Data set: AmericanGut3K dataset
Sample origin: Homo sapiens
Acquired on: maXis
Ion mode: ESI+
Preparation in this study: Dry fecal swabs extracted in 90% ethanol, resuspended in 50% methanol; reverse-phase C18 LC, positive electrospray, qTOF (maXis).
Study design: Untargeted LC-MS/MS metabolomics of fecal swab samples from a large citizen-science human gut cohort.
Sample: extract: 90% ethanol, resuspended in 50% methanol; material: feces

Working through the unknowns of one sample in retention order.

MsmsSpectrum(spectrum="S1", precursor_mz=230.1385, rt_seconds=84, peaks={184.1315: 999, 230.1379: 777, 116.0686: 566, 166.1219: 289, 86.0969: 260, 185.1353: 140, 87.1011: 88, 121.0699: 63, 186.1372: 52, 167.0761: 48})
Ion formula C11H20NO4+; adduct and structure open. This scan alone may not settle the call.

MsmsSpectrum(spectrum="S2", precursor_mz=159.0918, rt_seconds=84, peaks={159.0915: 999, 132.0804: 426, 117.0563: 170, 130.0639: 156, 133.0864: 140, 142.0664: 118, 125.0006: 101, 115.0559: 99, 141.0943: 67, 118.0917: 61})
C10H11N2+; most likely C10H10N2 as [M+H]+. No structure assigned. This scan alone may not settle the call.
Fragment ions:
  117.0563 C8H7N+•
  130.0639 C9H8N+
  132.0804 C9H10N+
  159.0915 precursor
Possible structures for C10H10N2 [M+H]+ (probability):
  1,5-Naphthalenediamine, Nc1cccc2c(N)cccc12 0.25
  other 0.75

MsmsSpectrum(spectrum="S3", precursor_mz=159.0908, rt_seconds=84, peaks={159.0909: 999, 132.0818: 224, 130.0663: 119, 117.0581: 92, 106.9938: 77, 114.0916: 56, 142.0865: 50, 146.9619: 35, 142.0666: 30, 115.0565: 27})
Best ion formula, uncertain: C10H11N2+. This scan alone may not settle the call.

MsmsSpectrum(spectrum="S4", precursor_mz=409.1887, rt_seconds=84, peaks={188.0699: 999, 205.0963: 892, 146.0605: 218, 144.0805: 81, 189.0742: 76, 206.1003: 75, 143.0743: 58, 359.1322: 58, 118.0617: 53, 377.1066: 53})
Best ion formula, uncertain: C22H25N4O4+. This scan alone may not settle the call.
Fragment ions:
  118.0617 C3H8N3O2+
  144.0805 C10H10N+
  146.0605 C9H8NO+
  188.0699 C11H10NO2+
  205.0963 C11H13N2O2+

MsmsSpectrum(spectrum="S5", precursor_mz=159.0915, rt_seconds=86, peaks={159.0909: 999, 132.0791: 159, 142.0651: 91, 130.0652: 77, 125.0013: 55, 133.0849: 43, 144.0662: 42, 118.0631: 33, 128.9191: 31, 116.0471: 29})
Best ion formula, uncertain: C10H11N2+. This scan alone may not settle the call.

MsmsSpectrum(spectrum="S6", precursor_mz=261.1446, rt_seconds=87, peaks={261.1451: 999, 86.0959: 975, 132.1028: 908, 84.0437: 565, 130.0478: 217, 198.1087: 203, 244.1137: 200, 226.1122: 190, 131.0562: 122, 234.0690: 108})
[M+H]+ of C11H20N2O5; a weak lead is gamma-Glutamylleucine, CC(C)CC(NC(=O)CCC(N)C(=O)O)C(=O)O or something close to it.

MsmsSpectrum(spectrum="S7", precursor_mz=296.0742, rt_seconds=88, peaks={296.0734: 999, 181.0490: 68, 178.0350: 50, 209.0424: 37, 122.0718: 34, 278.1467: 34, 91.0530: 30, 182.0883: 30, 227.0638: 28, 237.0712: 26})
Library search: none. No confident formula.

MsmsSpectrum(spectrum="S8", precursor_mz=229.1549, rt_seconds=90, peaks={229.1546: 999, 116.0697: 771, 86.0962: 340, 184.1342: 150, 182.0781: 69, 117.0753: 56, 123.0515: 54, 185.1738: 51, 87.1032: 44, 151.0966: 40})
C11H21N2O3+; most likely C11H20N2O3 as [M+H]+. No structure assigned. Likely class: Carboxylic acids and derivatives. This scan alone may not settle the call.
Fragment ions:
  86.0962 C5H12N+
  116.0697 C5H10NO2+
  229.1546 precursor

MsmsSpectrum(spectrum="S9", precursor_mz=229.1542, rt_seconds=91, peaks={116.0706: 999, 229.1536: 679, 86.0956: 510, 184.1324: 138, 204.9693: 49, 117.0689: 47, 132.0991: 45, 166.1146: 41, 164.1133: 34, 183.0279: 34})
C11H21N2O3+; most likely C11H20N2O3 as [M+H]+. No structure assigned. Likely class: Carboxylic acids and derivatives. This scan alone may not settle the call.
Fragment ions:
  86.0956 C5H12N+
  116.0706 C5H10NO2+
  117.0689 C9H9+
  184.1324 C10H18NO2+
  229.1536 precursor
Possible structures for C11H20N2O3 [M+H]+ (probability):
  H-Ile-Pro-OH, CCC(C)C(N)C(=O)N1CCCC1C(=O)O 0.17
  Leucylproline, CC(C)CC(N)C(=O)N1CCCC1C(=O)O 0.09
  other 0.74

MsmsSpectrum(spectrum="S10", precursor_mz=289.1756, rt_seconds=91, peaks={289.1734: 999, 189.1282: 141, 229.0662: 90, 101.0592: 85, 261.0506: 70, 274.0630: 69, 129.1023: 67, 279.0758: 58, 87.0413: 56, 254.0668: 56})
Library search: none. No confident formula. Small ions: 129.1023 C6H13N2O+, 101.0592 C5H9O2+.

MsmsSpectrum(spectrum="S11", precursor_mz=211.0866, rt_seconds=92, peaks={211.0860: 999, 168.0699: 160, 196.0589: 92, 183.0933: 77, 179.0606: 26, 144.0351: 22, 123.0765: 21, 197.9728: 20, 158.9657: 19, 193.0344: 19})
Ion formula C13H11N2O+; adduct and structure open. This scan alone may not settle the call.

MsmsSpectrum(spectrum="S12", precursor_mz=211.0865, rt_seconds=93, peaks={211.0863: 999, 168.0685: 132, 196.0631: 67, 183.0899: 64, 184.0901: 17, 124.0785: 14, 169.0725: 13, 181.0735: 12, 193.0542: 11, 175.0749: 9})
C13H11N2O+; most likely C13H10N2O as [M+H]+. No structure assigned. This scan alone may not settle the call.
Fragment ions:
  168.0685 C11H8N2+•
  196.0631 C12H8N2O+•
  211.0863 precursor
Possible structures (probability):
  Pyocyanin, C[n+]1c2ccccc2nc2c([O-])cccc21 as [M+H]+ 0.35
  C[n+]1c2ccccc2nc2cc(O)ccc21 as [M]+ 0.03
  other 0.62

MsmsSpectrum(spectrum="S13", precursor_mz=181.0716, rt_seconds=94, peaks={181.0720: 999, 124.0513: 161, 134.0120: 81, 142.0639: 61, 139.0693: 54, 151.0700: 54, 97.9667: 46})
Best ion formula, uncertain: C7H9N4O2+.

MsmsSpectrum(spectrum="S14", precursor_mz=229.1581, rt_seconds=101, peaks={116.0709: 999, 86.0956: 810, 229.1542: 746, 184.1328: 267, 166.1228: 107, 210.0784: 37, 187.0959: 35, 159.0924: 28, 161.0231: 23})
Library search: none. No confident formula.

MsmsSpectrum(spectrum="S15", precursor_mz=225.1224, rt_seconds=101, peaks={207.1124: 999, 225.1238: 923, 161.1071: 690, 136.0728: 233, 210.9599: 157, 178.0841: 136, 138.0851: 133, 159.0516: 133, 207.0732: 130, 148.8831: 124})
C11H17N2O3+; most likely C11H16N2O3 as [M+H]+. No structure assigned. This scan alone may not settle the call.
Fragment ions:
  161.1071 C10H13N2+
  207.1124 C11H15N2O2+
  225.1238 precursor

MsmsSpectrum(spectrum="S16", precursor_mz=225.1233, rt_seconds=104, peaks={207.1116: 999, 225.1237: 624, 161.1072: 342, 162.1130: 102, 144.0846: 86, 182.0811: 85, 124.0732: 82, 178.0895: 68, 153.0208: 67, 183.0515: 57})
C11H17N2O3+; most likely C11H16N2O3 as [M+H]+. No structure assigned. This scan alone may not settle the call.
Fragment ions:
  161.1072 C10H13N2+
  182.0811 C9H12NO3+
  207.1116 C11H15N2O2+
  225.1237 precursor

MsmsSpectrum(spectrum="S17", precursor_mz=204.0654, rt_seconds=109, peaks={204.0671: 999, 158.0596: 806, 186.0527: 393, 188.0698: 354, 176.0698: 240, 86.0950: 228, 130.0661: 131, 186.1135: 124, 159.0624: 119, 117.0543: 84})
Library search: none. No confident formula. Losses from the precursor: CO to 176.0698, CH2O2 to 158.0596, C2H2O3 to 130.0661.

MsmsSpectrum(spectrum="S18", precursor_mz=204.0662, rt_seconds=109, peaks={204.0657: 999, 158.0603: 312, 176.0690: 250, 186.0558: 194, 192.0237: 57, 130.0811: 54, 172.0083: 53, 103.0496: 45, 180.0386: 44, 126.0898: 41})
Ion formula C11H10NO3+; adduct and structure open. This scan alone may not settle the call.

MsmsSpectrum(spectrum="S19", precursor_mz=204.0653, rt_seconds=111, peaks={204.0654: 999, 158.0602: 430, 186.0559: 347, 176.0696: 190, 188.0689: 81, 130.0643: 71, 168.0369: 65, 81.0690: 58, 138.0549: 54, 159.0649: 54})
C11H10NO3+; most likely C11H9NO3 as [M+H]+. No structure assigned.
Fragment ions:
  130.0643 C9H8N+
  138.0549 C7H8NO2+
  158.0602 C10H8NO+
  176.0696 C10H10NO2+
  204.0654 precursor
Possible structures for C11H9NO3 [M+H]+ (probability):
  Indole-3-pyrubate, O=C(O)C(=O)Cc1c[nH]c2ccccc12 0.13
  5-hydroxy-2-(methylamino)naphthalene-1,4-dione, CNC1=CC(=O)c2c(O)cccc2C1=O 0.03
  other 0.84

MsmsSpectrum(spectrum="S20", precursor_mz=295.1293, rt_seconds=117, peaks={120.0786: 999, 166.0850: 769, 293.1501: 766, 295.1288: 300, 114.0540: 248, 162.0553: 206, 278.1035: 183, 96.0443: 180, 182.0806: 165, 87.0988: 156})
[M+H]+ of C14H18N2O5; best candidate, uncertain: Glutamylphenylalanine, NC(CCC(=O)NC(Cc1ccccc1)C(=O)O)C(=O)O. Likely class: Carboxylic acids and derivatives.
Fragment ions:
  96.0443 C5H6NO+
  114.0540 C5H8NO2+
  162.0553 C9H8NO2+
  166.0850 C9H12NO2+
  182.0806 C9H12NO3+
  295.1288 precursor
Possible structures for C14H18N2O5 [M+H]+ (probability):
  Glutamylphenylalanine, NC(CCC(=O)NC(Cc1ccccc1)C(=O)O)C(=O)O 0.56
  other 0.44

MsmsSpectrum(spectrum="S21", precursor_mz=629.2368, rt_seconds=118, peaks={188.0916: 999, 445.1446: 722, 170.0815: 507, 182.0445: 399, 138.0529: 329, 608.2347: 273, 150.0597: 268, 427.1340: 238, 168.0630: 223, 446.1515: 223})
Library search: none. No confident formula. Small ions: 170.0815 C8H12NO3+.

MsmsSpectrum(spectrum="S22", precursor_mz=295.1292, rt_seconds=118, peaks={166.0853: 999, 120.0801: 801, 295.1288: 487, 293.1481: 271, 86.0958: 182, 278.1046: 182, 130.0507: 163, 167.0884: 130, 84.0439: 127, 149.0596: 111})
[M+H]+ of C14H18N2O5; best candidate, uncertain: Glutamylphenylalanine, NC(CCC(=O)NC(Cc1ccccc1)C(=O)O)C(=O)O. Likely class: Carboxylic acids and derivatives.
Fragment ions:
  84.0439 C4H6NO+
  86.0958 C5H12N+
  120.0801 C8H10N+
  149.0596 C9H9O2+
  166.0853 C9H12NO2+
  295.1288 precursor
Possible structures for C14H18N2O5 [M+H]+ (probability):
  Glutamylphenylalanine, NC(CCC(=O)NC(Cc1ccccc1)C(=O)O)C(=O)O 0.56
  other 0.44

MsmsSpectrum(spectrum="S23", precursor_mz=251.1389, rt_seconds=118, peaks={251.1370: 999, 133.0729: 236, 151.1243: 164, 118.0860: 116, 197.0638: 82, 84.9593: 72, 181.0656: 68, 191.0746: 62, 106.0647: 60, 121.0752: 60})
Best ion formula, uncertain: C13H19N2O3+.

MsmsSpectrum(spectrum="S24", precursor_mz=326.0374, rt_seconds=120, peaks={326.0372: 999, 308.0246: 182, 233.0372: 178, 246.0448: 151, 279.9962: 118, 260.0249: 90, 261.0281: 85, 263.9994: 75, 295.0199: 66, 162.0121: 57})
Ion formula C11H12N5O3S2+; adduct and structure open.

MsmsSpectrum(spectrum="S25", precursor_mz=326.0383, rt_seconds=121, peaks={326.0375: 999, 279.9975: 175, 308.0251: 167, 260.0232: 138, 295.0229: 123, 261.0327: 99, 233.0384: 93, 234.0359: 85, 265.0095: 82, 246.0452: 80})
Best ion formula, uncertain: C11H12N5O3S2+.

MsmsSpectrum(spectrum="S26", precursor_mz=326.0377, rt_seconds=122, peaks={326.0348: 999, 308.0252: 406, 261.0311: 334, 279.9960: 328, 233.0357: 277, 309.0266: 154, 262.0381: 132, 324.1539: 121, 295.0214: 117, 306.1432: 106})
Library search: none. No confident formula. Losses from the precursor: C2H6O to 279.9960.

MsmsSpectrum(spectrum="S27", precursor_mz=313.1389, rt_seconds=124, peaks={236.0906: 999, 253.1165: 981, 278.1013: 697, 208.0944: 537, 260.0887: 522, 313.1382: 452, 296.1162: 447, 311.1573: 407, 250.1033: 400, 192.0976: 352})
Best ion formula, uncertain: C14H21N2O6+.

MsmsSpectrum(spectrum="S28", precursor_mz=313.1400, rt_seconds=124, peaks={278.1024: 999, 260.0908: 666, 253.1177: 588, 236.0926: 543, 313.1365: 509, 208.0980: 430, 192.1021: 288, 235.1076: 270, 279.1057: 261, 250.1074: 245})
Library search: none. Formula candidates: C14H21N2O6+ 0.38. Losses from the precursor: H2O + NH3 to 278.1024, C2H4O2 to 253.1177.

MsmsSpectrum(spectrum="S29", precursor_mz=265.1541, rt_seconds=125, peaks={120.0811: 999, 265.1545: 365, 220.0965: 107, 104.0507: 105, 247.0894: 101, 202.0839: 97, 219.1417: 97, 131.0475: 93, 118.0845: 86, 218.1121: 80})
C14H21N2O3+; most likely C14H20N2O3 as [M+H]+. No structure assigned.
Fragment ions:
  120.0811 C8H10N+
  220.0965 C12H14NO3+
  265.1545 precursor
Possible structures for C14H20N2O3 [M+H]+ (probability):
  Phenylalanylvaline, CC(C)C(NC(=O)C(N)Cc1ccccc1)C(=O)O 0.23
  other 0.77

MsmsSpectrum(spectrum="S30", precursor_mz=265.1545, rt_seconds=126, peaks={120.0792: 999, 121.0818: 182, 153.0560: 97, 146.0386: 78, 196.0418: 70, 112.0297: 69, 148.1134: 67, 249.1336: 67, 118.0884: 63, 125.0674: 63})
Ion formula C14H21N2O3+; adduct and structure open.

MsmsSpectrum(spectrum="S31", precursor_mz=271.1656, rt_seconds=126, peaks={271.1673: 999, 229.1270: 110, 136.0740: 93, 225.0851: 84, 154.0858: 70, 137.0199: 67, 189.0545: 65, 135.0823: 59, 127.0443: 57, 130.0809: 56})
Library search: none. No confident formula. Small ions: 154.0858 C8H12NO2+.

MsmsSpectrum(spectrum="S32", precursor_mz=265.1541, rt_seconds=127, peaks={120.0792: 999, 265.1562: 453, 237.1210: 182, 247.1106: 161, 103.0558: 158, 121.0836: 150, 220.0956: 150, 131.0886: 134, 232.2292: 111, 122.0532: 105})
Best ion formula, uncertain: C14H21N2O3+.

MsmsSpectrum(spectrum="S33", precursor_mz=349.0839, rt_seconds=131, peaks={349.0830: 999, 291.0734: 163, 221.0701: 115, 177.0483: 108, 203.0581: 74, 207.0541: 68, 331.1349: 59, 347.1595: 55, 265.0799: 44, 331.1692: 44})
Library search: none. No confident formula.

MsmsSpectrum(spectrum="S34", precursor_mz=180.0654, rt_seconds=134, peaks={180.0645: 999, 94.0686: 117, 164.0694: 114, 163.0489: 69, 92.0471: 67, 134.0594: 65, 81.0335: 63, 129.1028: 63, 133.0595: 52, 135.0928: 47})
C9H10NO3+; most likely C9H9NO3 as [M+H]+. No structure assigned.
